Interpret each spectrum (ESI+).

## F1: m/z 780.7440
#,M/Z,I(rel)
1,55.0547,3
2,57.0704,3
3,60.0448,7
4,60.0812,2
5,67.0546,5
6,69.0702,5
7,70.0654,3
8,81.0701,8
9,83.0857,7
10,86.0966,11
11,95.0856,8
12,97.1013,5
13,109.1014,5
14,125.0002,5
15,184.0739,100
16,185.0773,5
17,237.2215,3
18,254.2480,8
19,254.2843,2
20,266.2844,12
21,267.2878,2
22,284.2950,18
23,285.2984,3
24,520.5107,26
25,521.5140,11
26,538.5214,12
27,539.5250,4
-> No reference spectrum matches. No formula scored well. Small ions: 109.1014 C8H13+, 97.1013 C7H13+, 95.0856 C7H11+, 86.0966 C5H12N+, 83.0857 C6H11+, 81.0701 C6H9+, 67.0546 C5H7+, 60.0448 C2H6NO+. RT = 458 s

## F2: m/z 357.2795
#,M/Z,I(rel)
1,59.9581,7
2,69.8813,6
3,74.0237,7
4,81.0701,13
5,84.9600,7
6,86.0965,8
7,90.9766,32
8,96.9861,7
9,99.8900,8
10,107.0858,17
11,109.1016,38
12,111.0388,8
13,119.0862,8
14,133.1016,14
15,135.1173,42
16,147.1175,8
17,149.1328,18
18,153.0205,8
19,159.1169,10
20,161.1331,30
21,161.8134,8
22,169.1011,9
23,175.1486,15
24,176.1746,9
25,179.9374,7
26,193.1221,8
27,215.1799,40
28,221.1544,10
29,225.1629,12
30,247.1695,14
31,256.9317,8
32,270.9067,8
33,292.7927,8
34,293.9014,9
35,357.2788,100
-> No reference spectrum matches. No formula scored well. Small ions: 169.1011 C13H13+, 161.1331 C12H17+, 159.1169 C12H15+, 149.1328 C11H17+, 147.1175 C11H15+, 135.1173 C10H15+, 133.1016 C10H13+, 119.0862 C9H11+, 109.1016 C8H13+, 107.0858 C8H11+, 86.0965 C5H12N+, 81.0701 C6H9+, 74.0237 C2H4NO2+. Commonly read as 86.0965 (leucine or isoleucine immonium), though other structures fit. RT = 486 s

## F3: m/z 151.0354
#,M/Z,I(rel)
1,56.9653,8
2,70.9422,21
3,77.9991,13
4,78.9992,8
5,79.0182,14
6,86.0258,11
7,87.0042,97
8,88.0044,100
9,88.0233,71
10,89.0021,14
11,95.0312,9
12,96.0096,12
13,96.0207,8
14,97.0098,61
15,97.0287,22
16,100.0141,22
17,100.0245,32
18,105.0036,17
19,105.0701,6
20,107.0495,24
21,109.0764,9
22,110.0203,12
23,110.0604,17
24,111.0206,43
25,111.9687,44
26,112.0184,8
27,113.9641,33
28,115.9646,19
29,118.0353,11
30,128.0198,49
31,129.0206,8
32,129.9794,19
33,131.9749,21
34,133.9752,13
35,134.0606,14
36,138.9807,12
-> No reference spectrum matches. No formula scored well. Small ions: 97.0287 C5H5O2+. RT = 494 s

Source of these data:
Organism or sample type: Mus musculus
Mass spectrometer: Q-Exactive
Material: feces
Data set: assorted dataset
Keywords: hypoxia atherosclerosis sleep apnea
